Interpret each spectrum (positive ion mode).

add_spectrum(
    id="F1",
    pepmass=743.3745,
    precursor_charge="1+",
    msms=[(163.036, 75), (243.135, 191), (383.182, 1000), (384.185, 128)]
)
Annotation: Tentative composition C42H56NaO10+. Class: Naphthopyrans. Confidence 0.87. RT 5.3 min.
Peak assignments: 383.182: C21H28NaO5+ | 243.135: C14H20NaO2+ | 163.036: C7H8NaO3+

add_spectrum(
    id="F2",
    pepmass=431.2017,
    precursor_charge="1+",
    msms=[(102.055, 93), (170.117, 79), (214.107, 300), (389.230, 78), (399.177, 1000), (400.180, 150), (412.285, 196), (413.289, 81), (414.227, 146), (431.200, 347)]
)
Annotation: Neutral losses: CH4O to 399.177. Low-mass fragments fit 170.117 C9H16NO2+, 102.055 C4H8NO2+. RT 5.4 min.

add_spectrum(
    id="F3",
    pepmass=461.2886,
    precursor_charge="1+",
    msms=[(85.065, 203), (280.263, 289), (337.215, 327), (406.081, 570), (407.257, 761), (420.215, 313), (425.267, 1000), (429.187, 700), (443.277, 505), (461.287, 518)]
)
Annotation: Ion C27H41O6+, likely [M+H]+ of C27H40O6; structure open. Confidence 0.74. RT 5.4 min.
Peak assignments: 461.287: precursor | 443.277: C27H39O5+ loss of H2O | 425.267: C27H37O4+ loss of 2 H2O | 407.257: C27H35O3+ loss of 3 H2O | 85.065: C5H9O+

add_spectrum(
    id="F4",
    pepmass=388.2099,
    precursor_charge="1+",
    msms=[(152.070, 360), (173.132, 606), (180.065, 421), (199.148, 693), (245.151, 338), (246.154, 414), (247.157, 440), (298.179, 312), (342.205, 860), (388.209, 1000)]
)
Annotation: Ion C22H30NO5+, likely [M+H]+ of C22H29NO5; structure open. Confidence 0.90. RT 5.4 min.
Peak assignments: 388.209: precursor | 342.205: C21H28NO3+ loss of CH2O2 | 298.179: C19H24NO2+ loss of C3H6O3 | 247.157: C15H21NO2+• | 199.148: C15H19+ loss of C7H11NO5 | 180.065: C9H10NO3+ | 173.132: C13H17+ | 152.070: C8H10NO2+

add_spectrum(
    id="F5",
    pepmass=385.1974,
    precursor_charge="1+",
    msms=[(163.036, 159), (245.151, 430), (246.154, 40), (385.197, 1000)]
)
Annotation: Ion C21H30NaO5+, likely [M+Na]+ of C21H30O5; structure open. Confidence 0.72. RT 5.4 min.
Peak assignments: 385.197: precursor | 245.151: C14H22NaO2+ loss of C7H8O3 | 163.036: C7H8NaO3+
Possible structures for C21H30O5 [M+Na]+ (probability): Talarolutin A, CC1CC(=O)C2=C(O1)OC1(C)CCC3C(C)(C)C(O)CC(=O)C3(C)C1C2 (6%) | CC1CC(=O)C2=C(O1)OC1(C)CCC3(O)C(C)(C)CCC(=O)C3(C)C1C2 (4%) | other (90%)

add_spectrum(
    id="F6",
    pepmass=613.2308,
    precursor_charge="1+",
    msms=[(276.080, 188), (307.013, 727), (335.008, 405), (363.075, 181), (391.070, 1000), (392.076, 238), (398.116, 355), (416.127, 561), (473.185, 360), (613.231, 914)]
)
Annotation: Formula candidates: C30H37N4O8S+, score 0.26. RT 5.4 min.

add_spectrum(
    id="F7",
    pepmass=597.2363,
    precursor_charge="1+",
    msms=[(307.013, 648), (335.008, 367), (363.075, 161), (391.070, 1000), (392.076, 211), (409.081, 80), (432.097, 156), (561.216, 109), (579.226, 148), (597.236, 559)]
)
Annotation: Formula candidates: C30H37N4O7S+, score 0.26. Neutral losses: H2O to 579.226, 2 H2O to 561.216. RT 5.4 min.

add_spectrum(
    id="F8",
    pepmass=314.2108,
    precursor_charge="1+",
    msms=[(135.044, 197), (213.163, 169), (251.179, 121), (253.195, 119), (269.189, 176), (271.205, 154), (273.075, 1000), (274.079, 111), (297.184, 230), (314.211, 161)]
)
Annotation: Tentative composition C20H28NO2+. Confidence 0.61. RT 5.4 min.
Peak assignments: 314.211: precursor | 297.184: C20H25O2+ loss of NH3 | 271.205: C19H27O+ loss of HNCO | 269.189: C19H25O+ loss of CH3NO | 253.195: C19H25+ loss of CH3NO2 | 251.179: C19H23+ loss of CH5NO2 | 213.163: C16H21+ loss of C4H7NO2 | 135.044: C8H7O2+ loss of C12H21N

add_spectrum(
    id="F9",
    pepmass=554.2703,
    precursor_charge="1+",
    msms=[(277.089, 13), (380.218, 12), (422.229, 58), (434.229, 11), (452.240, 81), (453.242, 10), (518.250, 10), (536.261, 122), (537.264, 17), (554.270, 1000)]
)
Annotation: Ion C29H41NNaO8+, likely [M+Na]+ of C29H41NO8; structure open. Confidence 0.86. RT 5.4 min.
Peak assignments: 554.270: precursor | 536.261: C29H39NNaO7+ loss of H2O | 452.240: C25H35NNaO5+ loss of C4H6O3 | 434.229: C25H33NNaO4+ loss of C4H8O4 | 422.229: C24H33NNaO4+ loss of C5H8O4 | 380.218: C22H31NNaO3+ loss of C7H10O5 | 277.089: C9H18NaO8+

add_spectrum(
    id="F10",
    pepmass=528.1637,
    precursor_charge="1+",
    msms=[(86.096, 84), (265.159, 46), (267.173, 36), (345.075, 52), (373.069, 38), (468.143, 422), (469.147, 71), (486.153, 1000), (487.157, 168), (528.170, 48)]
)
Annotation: Formula candidates: C22H30N3O10S+, score 0.10. Neutral losses: C2H2O to 486.153, C2H4O2 to 468.143. Low-mass fragments fit 86.096 C5H12N+. RT 5.4 min.

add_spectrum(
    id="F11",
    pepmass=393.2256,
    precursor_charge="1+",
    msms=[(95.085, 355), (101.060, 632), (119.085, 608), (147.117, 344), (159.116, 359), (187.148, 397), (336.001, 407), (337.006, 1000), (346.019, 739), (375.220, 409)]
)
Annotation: Ion C22H33O6+, likely [M+H]+ of C22H32O6; structure open. Confidence 0.83. RT 5.4 min.
Peak assignments: 187.148: C14H19+ | 159.116: C12H15+ | 147.117: C11H15+ | 119.085: C9H11+ | 101.060: C5H9O2+ | 95.085: C7H11+
Possible structures for C22H32O6 [M+H]+ (probability): Epoxyphomalin C, C=C1C(O)C(O)C2(CC3C(C)=CCC4C(C)(C(=O)O)CCCC34C)OC2C1O (14%) | other (86%)

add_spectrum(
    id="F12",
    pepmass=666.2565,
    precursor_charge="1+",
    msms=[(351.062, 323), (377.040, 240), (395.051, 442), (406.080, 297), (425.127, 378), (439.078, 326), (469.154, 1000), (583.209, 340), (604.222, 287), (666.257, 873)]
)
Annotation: Unknown. RT 5.5 min.

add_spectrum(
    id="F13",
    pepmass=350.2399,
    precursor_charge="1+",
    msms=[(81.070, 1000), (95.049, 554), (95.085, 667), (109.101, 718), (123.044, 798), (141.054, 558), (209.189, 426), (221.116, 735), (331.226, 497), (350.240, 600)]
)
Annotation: Tentative composition C21H33O4+. The selected precursor is its M+1 isotope peak. Confidence 0.88. RT 5.5 min.

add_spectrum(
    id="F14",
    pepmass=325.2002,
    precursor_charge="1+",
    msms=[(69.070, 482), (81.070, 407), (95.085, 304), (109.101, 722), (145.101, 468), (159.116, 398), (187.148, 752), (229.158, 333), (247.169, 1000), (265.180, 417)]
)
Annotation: Ion C18H29O5+, likely [M+H]+ of C18H28O5; structure open. Confidence 0.87. RT 5.5 min.
Peak assignments: 265.180: C16H25O3+ loss of C2H4O2 | 247.169: C16H23O2+ loss of C2H6O3 | 229.158: C16H21O+ loss of C2H8O4 | 187.148: C14H19+ loss of C4H10O5 | 159.116: C12H15+ loss of C6H14O5 | 145.101: C11H13+ loss of C7H16O5 | 109.101: C8H13+ | 95.085: C7H11+ | 81.070: C6H9+ | 69.070: C5H9+

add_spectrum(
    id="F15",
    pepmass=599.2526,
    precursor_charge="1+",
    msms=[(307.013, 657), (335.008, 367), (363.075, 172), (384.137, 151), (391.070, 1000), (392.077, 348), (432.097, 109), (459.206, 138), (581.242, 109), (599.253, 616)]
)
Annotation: Formula candidates: C30H39N4O7S+, score 0.10. Neutral losses: H2O to 581.242. RT 5.5 min.

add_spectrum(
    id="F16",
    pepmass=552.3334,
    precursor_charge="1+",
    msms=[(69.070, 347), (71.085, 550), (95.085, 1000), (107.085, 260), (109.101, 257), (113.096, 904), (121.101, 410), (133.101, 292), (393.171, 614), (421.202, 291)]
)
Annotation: Formula candidates: C30H50NO6S+, score 0.76. If C30H50NO6S+: assigned ions: 421.202 C23H33O5S+, 393.171 C21H29O5S+, 133.101 C10H13+, 113.096 C7H13O+, 109.101 C8H13+, 107.085 C8H11+, 95.085 C7H11+, 71.085 C5H11+, 69.070 C5H9+. RT 5.5 min.

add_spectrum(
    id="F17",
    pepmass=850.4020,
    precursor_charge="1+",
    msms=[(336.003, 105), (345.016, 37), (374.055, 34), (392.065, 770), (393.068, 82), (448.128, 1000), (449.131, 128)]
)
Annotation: Tentative composition C46H60NO14+. Another ion of the same compound would help confirm this. RT 5.6 min.

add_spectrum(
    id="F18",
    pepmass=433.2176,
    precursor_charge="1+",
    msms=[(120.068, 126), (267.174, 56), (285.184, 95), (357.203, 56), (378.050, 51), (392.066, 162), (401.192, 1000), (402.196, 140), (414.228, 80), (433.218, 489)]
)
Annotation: Ion C22H34NaO7+, likely [M+Na]+ of C22H34O7; structure open. Another ion of the same compound would help confirm this. Confidence 0.86. RT 5.6 min.
Peak assignments: 433.218: precursor | 401.192: C21H30NaO6+ loss of CH4O | 357.203: C20H30NaO4+ loss of C2H4O3 | 285.184: C19H25O2+ loss of C3H9NaO5 | 267.174: C19H23O+ loss of C3H11NaO6

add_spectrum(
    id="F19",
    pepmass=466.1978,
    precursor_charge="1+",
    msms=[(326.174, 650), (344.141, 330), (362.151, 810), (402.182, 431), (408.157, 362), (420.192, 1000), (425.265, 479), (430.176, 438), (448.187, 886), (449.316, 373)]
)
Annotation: Formula candidates: C23H33NO7P+, score 0.78; C28H29NNaO4+, score 0.09. The first would be C23H32NO7P as [M+H]+. If C23H33NO7P+: fragment formulas: 448.187 C23H31NO6P+, 430.176 C23H29NO5P+, 420.192 C22H31NO5P+, 408.157 C20H27NO6P+, 402.182 C22H29NO4P+, 362.151 C19H25NO4P+, 344.141 C19H23NO3P+, 326.174 C20H24NO3+. Neutral losses: H2O to 448.187, 2 H2O to 430.176, CH2O2 to 420.192, CH2O2 + H2O to 402.182. RT 5.6 min.

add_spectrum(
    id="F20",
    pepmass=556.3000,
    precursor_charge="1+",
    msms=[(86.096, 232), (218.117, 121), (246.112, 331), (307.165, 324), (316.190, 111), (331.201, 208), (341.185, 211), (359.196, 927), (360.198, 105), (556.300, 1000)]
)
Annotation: Tentative composition C30H42N3O7+. Another ion of the same compound would help confirm this. Confidence 0.79. RT 5.6 min.
Peak assignments: 556.300: precursor | 359.196: C20H27N2O4+ loss of C10H15NO3 | 341.185: C20H25N2O3+ | 331.201: C19H27N2O3+ | 316.190: C19H26NO3+ | 307.165: C16H23N2O4+ | 246.112: C14H16NO3+ | 218.117: C13H16NO2+ | 86.096: C5H12N+

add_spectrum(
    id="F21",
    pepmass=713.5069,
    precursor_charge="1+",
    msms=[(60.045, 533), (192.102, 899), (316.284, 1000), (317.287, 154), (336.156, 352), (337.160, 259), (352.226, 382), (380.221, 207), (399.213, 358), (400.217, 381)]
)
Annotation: Low-mass fragments fit 60.045 C2H6NO+. RT 5.6 min.

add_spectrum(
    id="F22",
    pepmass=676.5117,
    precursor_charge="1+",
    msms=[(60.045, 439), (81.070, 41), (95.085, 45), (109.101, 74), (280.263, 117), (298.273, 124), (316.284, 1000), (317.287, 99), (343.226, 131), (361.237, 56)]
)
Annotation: Formula candidates: C40H70NO7+, score 0.59. The first would be C40H69NO7 as [M+H]+. If C40H70NO7+: assigned ions: 361.237 C22H33O4+, 343.226 C22H31O3+, 316.284 C18H38NO3+, 298.273 C18H36NO2+, 280.263 C18H34NO+, 109.101 C8H13+, 95.085 C7H11+, 81.070 C6H9+, 60.045 C2H6NO+. RT 5.6 min.

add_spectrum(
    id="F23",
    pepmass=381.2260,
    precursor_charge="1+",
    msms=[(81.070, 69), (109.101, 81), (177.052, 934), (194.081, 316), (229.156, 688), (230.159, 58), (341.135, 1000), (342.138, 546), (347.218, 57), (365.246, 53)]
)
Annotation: Low-mass fragments fit 109.101 C8H13+, 81.070 C6H9+. RT 5.6 min.

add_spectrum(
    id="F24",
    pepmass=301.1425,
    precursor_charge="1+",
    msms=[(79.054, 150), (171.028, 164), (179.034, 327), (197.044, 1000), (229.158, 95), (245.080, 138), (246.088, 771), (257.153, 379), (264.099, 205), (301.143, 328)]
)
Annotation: Tentative composition C18H21O4+. Confidence 0.78. RT 5.6 min.
Peak assignments: 301.143: precursor | 257.153: C17H21O2+ loss of CO2 | 246.088: C14H14O4+• | 245.080: C14H13O4+ loss of C4H8 | 229.158: C16H21O+ loss of C2O3 | 179.034: C9H7O4+ loss of C9H14 | 79.054: C6H7+

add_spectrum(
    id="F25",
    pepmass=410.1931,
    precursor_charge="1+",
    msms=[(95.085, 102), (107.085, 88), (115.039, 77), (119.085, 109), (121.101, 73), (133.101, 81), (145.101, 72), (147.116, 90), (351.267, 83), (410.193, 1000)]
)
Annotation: Tentative composition C22H29NNaO5+. Another ion of the same compound would help confirm this. Confidence 0.85. RT 5.7 min.
Peak assignments: 410.193: precursor | 147.116: C11H15+ | 145.101: C11H13+ | 133.101: C10H13+ | 119.085: C9H11+ | 115.039: C5H7O3+ | 107.085: C8H11+ | 95.085: C7H11+

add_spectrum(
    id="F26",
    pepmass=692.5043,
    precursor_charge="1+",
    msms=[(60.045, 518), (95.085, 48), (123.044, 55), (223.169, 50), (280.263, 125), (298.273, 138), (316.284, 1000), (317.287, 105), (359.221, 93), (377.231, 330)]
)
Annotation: Low-mass fragments fit 123.044 C7H7O2+, 60.045 C2H6NO+. RT 5.7 min.

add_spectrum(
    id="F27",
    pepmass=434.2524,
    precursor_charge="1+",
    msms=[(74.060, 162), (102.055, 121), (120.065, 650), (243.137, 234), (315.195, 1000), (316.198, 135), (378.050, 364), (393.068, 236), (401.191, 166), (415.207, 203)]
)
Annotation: Ion C24H36NO6+, likely [M+H]+ of C24H35NO6; structure open. Confidence 0.89. RT 5.7 min.
Peak assignments: 315.195: C20H27O3+ loss of C4H9NO3 | 243.137: C16H19O2+ loss of C8H17NO4 | 120.065: C4H10NO3+ | 102.055: C4H8NO2+ | 74.060: C3H8NO+

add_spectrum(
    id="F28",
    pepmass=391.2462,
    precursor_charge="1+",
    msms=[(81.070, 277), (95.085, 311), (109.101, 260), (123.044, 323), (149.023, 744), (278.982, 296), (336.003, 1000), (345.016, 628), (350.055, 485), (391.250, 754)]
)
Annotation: Low-mass fragments fit 123.044 C7H7O2+, 109.101 C8H13+, 95.085 C7H11+, 81.070 C6H9+. RT 5.7 min.

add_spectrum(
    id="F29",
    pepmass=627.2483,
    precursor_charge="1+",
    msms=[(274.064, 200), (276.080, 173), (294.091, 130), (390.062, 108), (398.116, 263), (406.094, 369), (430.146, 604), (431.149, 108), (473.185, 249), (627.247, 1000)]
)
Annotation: No annotation. RT 5.7 min.

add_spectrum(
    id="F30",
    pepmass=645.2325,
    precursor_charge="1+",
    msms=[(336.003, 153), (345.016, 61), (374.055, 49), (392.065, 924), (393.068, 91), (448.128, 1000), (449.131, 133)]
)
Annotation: Tentative composition C33H39O13+. The selected precursor is its M+2 isotope peak. RT 5.7 min.

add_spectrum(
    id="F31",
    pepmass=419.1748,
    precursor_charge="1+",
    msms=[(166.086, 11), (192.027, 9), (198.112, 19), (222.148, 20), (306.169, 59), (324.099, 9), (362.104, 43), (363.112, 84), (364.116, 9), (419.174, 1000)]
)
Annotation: Neutral losses: C4H8 to 363.112. RT 5.7 min.

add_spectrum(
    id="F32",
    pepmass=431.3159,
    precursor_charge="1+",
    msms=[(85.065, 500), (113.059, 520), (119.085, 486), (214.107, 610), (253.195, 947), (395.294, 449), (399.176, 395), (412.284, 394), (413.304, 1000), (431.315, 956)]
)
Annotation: Ion C27H43O4+, likely [M+H]+ of C27H42O4; structure open. Class: Steroids and steroid derivatives. Confidence 0.80. RT 5.7 min.
Peak assignments: 431.315: precursor | 413.304: C27H41O3+ loss of H2O | 395.294: C27H39O2+ loss of 2 H2O | 253.195: C19H25+ loss of C8H18O4 | 119.085: C9H11+ | 113.059: C6H9O2+ | 85.065: C5H9O+

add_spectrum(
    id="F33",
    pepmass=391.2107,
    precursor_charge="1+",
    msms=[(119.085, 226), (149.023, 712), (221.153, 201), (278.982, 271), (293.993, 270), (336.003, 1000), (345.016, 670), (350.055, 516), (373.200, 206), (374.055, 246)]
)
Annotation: Reads as metal adduct ion. Confidence 0.53. RT 5.7 min.

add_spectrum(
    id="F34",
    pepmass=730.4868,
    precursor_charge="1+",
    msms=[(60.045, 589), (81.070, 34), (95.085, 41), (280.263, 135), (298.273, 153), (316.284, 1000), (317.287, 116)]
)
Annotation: Formula candidates: C42H68NO9+, score 0.74. The first would be C42H67NO9 as [M+H]+. If C42H68NO9+: fragment formulas: 316.284 C18H38NO3+, 298.273 C18H36NO2+, 280.263 C18H34NO+, 95.085 C7H11+, 60.045 C2H6NO+. RT 5.7 min.

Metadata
Organism: Alternaria
MS platform: Q Exactive
Sample metadata: time: 3 weeks; method: C18 reverse phase, positive ESI, Q Exactive; material: fungal culture extract; extract: ethyl acetate
Title: Chemical and Genetic Fungal Diversity
